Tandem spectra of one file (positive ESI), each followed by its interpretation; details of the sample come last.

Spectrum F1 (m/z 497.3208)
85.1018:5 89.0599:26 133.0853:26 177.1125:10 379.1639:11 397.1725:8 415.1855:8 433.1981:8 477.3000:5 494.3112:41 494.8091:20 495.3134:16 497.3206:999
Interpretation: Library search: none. No formula scored well. Small ions: 89.0599 C4H9O2+, 85.1018 C6H13+. tR 404 s.

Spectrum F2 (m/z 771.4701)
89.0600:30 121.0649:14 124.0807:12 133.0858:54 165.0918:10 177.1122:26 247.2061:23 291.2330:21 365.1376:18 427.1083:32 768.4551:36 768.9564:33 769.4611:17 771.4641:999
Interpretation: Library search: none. No formula scored well. Small ions: 89.0600 C4H9O2+. tR 388 s.

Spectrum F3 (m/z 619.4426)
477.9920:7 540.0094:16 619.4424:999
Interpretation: Ion formula C31H64NaO10+; adduct and structure open. This ion alone may not settle the call. tR 414 s.

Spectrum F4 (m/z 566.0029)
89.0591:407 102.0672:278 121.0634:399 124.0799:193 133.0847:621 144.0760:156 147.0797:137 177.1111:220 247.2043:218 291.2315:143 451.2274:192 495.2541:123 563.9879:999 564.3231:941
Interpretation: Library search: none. No formula scored well. Small ions: 89.0591 C4H9O2+. tR 387 s.

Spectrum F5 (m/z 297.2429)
81.0696:122[C6H9+] 93.0698:50[C7H9+] 95.0853:231[C7H11+] 107.0846:47[C8H11+] 109.1014:102[C8H13+] 113.0589:72[C6H9O2+] 121.1012:77[C9H13+] 135.1165:54[C10H15+] 169.1583:260[C11H21O+] 183.1383:999[C11H19O2+] 184.1408:83 251.2377:135[C17H31O+ (CH2O2 lost)]
Interpretation: C18H33O3+; most likely C18H32O3 as [M+H]+. No structure assigned. Confidence 0.85. tR 401 s.

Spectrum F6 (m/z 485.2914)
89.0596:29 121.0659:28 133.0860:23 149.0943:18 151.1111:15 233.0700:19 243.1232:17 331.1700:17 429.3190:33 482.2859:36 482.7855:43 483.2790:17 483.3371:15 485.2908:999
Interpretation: Ion formula probably C22H46O9P+. This scan alone may not settle the call. tR 399 s.

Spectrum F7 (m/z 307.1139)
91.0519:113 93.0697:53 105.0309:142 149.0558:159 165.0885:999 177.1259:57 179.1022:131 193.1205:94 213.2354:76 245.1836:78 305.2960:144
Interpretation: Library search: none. Candidate ion formulas, none certain: C11H19N2O8+ (72% of fragment height). tR 367 s.

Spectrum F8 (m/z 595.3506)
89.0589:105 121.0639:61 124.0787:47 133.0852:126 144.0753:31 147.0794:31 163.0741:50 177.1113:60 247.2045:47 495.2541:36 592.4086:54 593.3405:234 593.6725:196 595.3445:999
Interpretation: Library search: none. No formula scored well. Small ions: 144.0753 C5H10N3O2+, 89.0589 C4H9O2+. tR 387 s.

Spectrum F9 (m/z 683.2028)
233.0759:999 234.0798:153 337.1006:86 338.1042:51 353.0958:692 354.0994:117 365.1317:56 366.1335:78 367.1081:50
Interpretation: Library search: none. Candidate ion formulas, none certain: C38H32N2NaO9+ (92% of fragment height). tR 355 s.

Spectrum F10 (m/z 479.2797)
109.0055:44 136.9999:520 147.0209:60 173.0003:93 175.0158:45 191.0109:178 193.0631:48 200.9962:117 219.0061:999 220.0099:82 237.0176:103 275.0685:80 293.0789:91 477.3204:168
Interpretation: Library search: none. Candidate ion formulas, none certain: C23H44O8P+ (89% of fragment height). tR 421 s.

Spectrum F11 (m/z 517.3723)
89.0602:5[C4H9O2+] 133.0854:6[C6H13O3+] 517.3725:999[C26H54NaO8+ precursor]
Interpretation: C26H54NaO8+; most likely C26H54O8 as [M+Na]+. No structure assigned. Class: Organooxygen compounds. This ion alone may not settle the call. Confidence 0.83. tR 401 s.

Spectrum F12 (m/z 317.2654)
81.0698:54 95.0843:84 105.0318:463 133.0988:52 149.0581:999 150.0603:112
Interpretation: Ion formula C18H37O4+; adduct and structure open. This scan alone may not settle the call. Much of the strong signal is not assigned to this ion. tR 354 s.

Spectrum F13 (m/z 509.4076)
71.0864:154[C5H11+] 85.1013:181[C6H13+] 89.0601:766 90.0628:49 113.1316:76[C8H17+] 127.1487:45[C9H19+] 133.0860:999 134.0899:57 177.1127:254 178.1183:56 239.1492:90[C10H23O6+] 327.2034:118[C14H31O8+] 415.1872:41 507.3307:248
Interpretation: Ion formula probably C27H57O8+. Confidence 0.52. tR 414 s.
Ranked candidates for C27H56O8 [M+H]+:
0.21 CCCCCCCCCCCCCOCCOCCOCCOCCOCCOCCOCCO
0.04 CC(C)CCCCCCCCCCOCCOCCOCCOCCOCCOCCOCCO
0.75 none of these

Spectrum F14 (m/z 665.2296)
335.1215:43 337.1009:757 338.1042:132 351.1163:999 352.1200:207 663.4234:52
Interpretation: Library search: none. Candidate ion formulas, none certain: C28H41O18+ (93% of fragment height). tR 364 s.

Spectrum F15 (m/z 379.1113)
105.0318:566 106.0364:64 163.0731:999[C8H12NaO2+] 164.0756:103
Interpretation: C20H20NaO6+; most likely C20H20O6 as [M+Na]+. No structure assigned. Class: Benzene and substituted derivatives. This scan alone may not settle the call. Confidence 0.74. tR 380 s.

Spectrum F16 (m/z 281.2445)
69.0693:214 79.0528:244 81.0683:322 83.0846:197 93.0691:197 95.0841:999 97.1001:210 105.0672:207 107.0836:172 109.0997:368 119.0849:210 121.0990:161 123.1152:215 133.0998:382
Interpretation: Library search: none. No formula scored well. Small ions: 97.1001 C7H13+, 83.0846 C6H11+, 69.0693 C5H9+. tR 353 s.

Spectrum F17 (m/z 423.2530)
134.9845:246[C3H4O4P+] 152.9953:188[C3H6O5P+] 162.9797:361[C4H4O5P+] 180.9903:999[C4H6O6P+] 181.9937:47 199.0009:40 237.0532:44[C8H14O6P+]
Interpretation: Tentatively dibutyl 2-dibutoxyphosphorylbutanedioate, CCCCOC(=O)CC(C(=O)OCCCC)P(=O)(OCCCC)OCCCC (C20H39O7P, [M+H]+). Class: Organic phosphonic acids and derivatives. Confidence 0.64. tR 424 s.
Ranked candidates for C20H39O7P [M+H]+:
0.64 dibutyl 2-dibutoxyphosphorylbutanedioate, CCCCOC(=O)CC(C(=O)OCCCC)P(=O)(OCCCC)OCCCC
0.36 none of these

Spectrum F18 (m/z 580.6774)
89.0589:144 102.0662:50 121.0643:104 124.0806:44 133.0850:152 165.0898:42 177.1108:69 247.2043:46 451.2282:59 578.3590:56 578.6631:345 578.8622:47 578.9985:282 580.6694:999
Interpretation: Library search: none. No formula scored well. Small ions: 89.0589 C4H9O2+. tR 387 s.

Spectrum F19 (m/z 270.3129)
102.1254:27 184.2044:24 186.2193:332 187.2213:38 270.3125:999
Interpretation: Ion formula probably C18H40N+. This scan alone may not settle the call. tR 350 s.

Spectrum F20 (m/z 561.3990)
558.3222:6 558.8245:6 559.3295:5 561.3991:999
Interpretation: Ion formula probably C28H58NaO9+. This scan alone may not settle the call. tR 400 s.

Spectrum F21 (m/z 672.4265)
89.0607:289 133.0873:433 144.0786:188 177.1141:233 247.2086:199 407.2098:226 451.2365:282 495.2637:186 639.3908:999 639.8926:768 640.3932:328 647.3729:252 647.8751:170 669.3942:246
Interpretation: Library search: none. No formula scored well. Small ions: 89.0607 C4H9O2+. tR 392 s.

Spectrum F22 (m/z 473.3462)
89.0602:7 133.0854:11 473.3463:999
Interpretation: C24H50NaO7+; most likely C24H50O7 as [M+Na]+. No structure assigned. Class: Organooxygen compounds. This ion alone may not settle the call. Confidence 0.86. tR 405 s.

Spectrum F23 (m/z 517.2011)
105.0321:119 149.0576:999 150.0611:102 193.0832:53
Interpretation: Ion formula probably C27H33O10+. This scan alone may not settle the call. Much of the strong signal is not assigned to this ion. tR 366 s.

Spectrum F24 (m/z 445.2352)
159.0187:70[C4H9NaO3P+] 179.0684:322 259.0353:293[C8H13NaO6P+] 277.0462:38[C8H15NaO7P+] 287.1031:82[C11H21NaO5P+] 315.0984:369[C12H21NaO6P+] 316.1013:55 333.1091:212[C12H23NaO7P+] 343.1664:100 371.1610:80[C16H29NaO6P+ (C4H10O lost)] 389.1720:449[C16H31NaO7P+ (C4H8 lost)] 390.1759:92 443.3369:514 445.2346:999[C20H39NaO7P+ precursor]
Interpretation: Ion formula probably C20H39NaO7P+. Confidence 0.90. tR 424 s.

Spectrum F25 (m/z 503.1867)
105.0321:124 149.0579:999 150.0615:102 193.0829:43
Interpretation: Ion formula probably C26H31O10+. This scan alone may not settle the call. Much of the strong signal is not assigned to this ion. tR 353 s.

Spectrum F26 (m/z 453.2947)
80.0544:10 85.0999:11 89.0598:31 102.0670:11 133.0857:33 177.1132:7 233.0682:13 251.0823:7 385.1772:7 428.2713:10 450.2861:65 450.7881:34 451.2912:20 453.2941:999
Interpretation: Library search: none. No formula scored well. Small ions: 89.0598 C4H9O2+, 85.0999 C6H13+. tR 405 s.

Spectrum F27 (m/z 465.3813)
71.0852:135[C5H11+] 85.1016:284[C6H13+] 89.0600:999 90.0646:96 99.1189:47[C7H15+] 123.1175:48[C9H15+] 133.0858:825 134.0893:111 177.1117:333 195.1200:94 204.9918:50 239.1519:76[C10H23O6+] 283.1756:123[C12H27O7+] 463.3077:444
Interpretation: C25H53O7+; most likely C25H52O7 as [M+H]+. No structure assigned. Class: Organooxygen compounds. This scan alone may not settle the call. Confidence 0.90. tR 415 s.
Ranked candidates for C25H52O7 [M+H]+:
0.27 CCCCCCCCCCCCCOCCOCCOCCOCCOCCOCCO
0.04 CC(C)CCCCCCCCCCOCCOCCOCCOCCOCCOCCO
0.69 none of these

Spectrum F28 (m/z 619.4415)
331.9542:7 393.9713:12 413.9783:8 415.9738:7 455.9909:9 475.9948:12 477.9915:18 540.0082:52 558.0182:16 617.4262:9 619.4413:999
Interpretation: Ion formula probably C31H64NaO10+. This ion alone may not settle the call. tR 409 s.

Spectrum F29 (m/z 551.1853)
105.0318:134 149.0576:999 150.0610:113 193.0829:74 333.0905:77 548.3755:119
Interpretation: Ion formula probably C30H31O10+. This scan alone may not settle the call. Much of the strong signal is not assigned to this ion. tR 380 s.

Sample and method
Organism: Homo sapiens
Mass spectrometer: maXis
Study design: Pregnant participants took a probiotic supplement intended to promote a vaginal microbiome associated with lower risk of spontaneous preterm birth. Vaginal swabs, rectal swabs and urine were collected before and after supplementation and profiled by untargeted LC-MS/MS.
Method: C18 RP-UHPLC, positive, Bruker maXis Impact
Clinical group: pregnant
Treatment: before probiotic supplement
Material: rectal swab
Title: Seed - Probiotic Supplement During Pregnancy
